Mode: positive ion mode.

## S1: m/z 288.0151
[178.0319, 8] <C9H8NOS+>
[198.0036, 13] <C8H8NOS2+ (C3H6OS lost)>
[208.0417, 13] <C10H10NO2S+ (CH4S2 lost)>
[212.0199, 16] <C9H10NOS2+ (C2H4OS lost)>
[229.9772, 15]
[230.9842, 10] <C8H9NOS3+•>
[240.0142, 15] <C10H10NO2S2+ (CH4S lost)>
[241.0224, 14] <C10H11NO2S2+•>
[243.9928, 9]
[288.0182, 100] <C11H14NO2S3+ precursor>
Call: Likely formula C11H13NO2S3 ([M+H]+, ion C11H14NO2S3+). Confidence 0.90. Retention 7.6 min.

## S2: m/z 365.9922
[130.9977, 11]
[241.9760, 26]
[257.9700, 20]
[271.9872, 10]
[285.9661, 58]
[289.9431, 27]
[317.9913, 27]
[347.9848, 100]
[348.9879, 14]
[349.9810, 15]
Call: Reads as inorganic or metal-containing ion. Confidence 0.80. Retention 5.9 min.

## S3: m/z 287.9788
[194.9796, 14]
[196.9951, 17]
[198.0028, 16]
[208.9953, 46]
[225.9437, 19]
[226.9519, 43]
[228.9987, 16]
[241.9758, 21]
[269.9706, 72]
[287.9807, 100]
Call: Mass differences fit H2O to 269.9706, CH2O2 to 241.9758. No confident formula. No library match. Retention 6.3 min.

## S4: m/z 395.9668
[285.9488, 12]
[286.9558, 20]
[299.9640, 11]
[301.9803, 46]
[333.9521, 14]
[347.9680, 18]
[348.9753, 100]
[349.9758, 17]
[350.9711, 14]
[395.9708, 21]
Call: Reads as inorganic or metal-containing ion. Confidence 0.80. Retention 12.4 min.

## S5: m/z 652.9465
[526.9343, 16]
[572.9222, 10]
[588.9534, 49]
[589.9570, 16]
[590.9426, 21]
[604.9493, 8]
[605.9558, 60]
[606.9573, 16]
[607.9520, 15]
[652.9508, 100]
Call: Reads as inorganic or metal-containing ion. Confidence 0.80. Retention 10.9 min.

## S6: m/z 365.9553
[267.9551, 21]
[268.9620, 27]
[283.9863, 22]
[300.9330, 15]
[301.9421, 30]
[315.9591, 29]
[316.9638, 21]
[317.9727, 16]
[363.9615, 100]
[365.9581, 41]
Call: Reads as inorganic or metal-containing ion. Confidence 0.65. Retention 11.1 min.

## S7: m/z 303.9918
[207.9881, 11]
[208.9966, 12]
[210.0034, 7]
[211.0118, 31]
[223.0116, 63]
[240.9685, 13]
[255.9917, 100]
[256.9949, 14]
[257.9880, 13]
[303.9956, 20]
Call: Mass differences fit CH2O2 to 257.9880, CH4S to 255.9917. No confident formula. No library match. Retention 9.6 min.

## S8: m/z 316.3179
[88.0755, 13] <C4H10NO+>
[106.0856, 21] <C4H12NO2+>
[187.1102, 3]
[316.3208, 100] <C19H42NO2+ precursor>
Call: Composition C19H42NO2+; not identified further. Confidence 0.96. Retention 11.1 min.
Candidates for C19H38O2 [M+NH4]+, with the chance of each: FA 19:0, CCCCCCCCCCCCCCCCCCC(=O)O: 30%; Methyl stearate, CCCCCCCCCCCCCCCCCC(=O)OC: 14%; something else: 56%

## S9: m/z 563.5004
[81.0695, 56] <C6H9+>
[83.0856, 42] <C6H11+>
[85.1010, 28] <C6H13+>
[95.0852, 100] <C7H11+>
[97.1011, 41] <C7H13+>
[109.1011, 51] <C8H13+>
[135.1169, 25] <C10H15+>
[307.1100, 46]
[363.1746, 33]
[563.5052, 28] <C36H67O4+ precursor>
Call: Likely formula C36H68O5 ([M+H-H2O]+, ion C36H67O4+). Class: Glycerolipids. Confidence 0.89. Retention 19.0 min.

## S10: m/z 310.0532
[188.0524, 22] <C11H10NS+>
[202.0684, 20] <C12H12NS+>
[216.0476, 11] <C12H10NOS+ (C2H6O2S lost)>
[217.0553, 71] <C12H11NOS+•>
[218.0602, 11]
[230.0633, 72] <C13H12NOS+ (CH4O2S lost)>
[249.0276, 28] <C12H11NOS2+•>
[264.0509, 37] <C13H14NOS2+ (CH2O2 lost)>
[292.0461, 58] <C14H14NO2S2+ (H2O lost)>
[310.0565, 100] <C14H16NO3S2+ precursor>
Call: Likely formula C14H15NO3S2 ([M+H]+, ion C14H16NO3S2+). Confidence 0.84. Retention 7.6 min.

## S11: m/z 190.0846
[116.0492, 20] <C8H6N+ (C3H6O2 lost)>
[118.0662, 16]
[130.0652, 72] <C9H8N+ (C2H4O2 lost)>
[144.0440, 19] <C9H6NO+ (C2H6O lost)>
[144.0809, 35] <C10H10N+ (CH2O2 lost)>
[146.0602, 13] <C9H8NO+ (C2H4O lost)>
[172.0393, 100]
[172.0757, 21] <C11H10NO+ (H2O lost)>
[173.0412, 14]
[190.0867, 15] <C11H12NO2+ precursor>
Call: Likely formula C11H11NO2 ([M+H]+, ion C11H12NO2+). Confidence 0.89. Retention 4.3 min.

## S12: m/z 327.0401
[253.0414, 16] <C14H9N2OS+ (C2H2O3 lost)>
[279.0593, 20]
[281.0372, 100] <C15H9N2O2S+ (CH2O2 lost)>
[282.0398, 20]
[283.0595, 16]
[283.9886, 5]
[309.0324, 17] <C16H9N2O3S+ (H2O lost)>
[325.0638, 11]
[327.0427, 96] <C16H11N2O4S+ precursor>
Call: Ion formula probably C16H11N2O4S+. Confidence 0.78. Retention 7.8 min.

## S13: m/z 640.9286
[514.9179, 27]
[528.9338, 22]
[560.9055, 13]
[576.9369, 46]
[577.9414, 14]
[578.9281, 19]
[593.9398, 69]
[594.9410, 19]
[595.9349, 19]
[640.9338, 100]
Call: Reads as inorganic or metal-containing ion. Confidence 0.80. Retention 13.2 min.

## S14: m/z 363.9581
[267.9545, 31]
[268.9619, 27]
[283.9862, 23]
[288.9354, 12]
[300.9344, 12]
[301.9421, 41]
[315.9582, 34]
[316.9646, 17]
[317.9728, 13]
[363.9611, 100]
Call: Reads as inorganic or metal-containing ion. Confidence 0.80. Retention 11.2 min.

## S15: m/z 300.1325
[130.0649, 18] <C9H8N+>
[157.0756, 23] <C10H9N2+>
[167.0607, 21] <C11H7N2+>
[175.0862, 15] <C10H11N2O+>
[185.0709, 29] <C11H9N2O+>
[211.0862, 49] <C13H11N2O+ (C3H7NO2 lost)>
[239.0813, 16] <C14H11N2O2+ (C2H7NO lost)>
[282.1231, 45] <C16H16N3O2+ (H2O lost)>
[283.1082, 100]
[300.1352, 59] <C16H18N3O3+ precursor>
Call: Likely formula C16H17N3O3 ([M+H]+, ion C16H18N3O3+). Confidence 0.96. Retention 3.8 min.
Candidates for C16H17N3O3 [M+H]+, with the chance of each: O=C1C2CC3(O)c4ccccc4NC3N2C(=O)C2CCCN12: 39%; something else: 61%

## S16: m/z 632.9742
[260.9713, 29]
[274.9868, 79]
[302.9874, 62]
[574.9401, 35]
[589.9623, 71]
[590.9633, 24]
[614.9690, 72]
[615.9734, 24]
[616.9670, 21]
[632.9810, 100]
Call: Reads as inorganic or metal-containing ion. Confidence 0.80. Retention 13.5 min.

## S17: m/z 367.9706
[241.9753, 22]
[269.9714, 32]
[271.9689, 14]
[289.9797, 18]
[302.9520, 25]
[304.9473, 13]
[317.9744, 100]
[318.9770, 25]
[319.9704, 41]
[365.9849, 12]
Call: Reads as inorganic or metal-containing ion. Confidence 0.65. Retention 9.6 min.

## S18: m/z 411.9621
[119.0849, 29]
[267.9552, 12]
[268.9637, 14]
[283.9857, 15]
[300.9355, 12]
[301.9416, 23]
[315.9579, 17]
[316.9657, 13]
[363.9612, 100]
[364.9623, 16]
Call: Reads as inorganic or metal-containing ion. Confidence 0.80. Retention 11.2 min.

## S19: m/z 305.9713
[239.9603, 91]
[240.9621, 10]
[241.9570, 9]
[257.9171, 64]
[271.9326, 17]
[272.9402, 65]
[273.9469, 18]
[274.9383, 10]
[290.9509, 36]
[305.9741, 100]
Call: Reads as inorganic or metal-containing ion. Confidence 0.80. Retention 6.1 min.

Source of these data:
Source: Burkholderia
Acquired on: impact
Medium: LB
Strain: Burkholderia cenocepacia J2315
Extract: ethyl acetate
Genotype: wild type
Time: 48 h
Dataset: Burkholderia trimethoprim LB
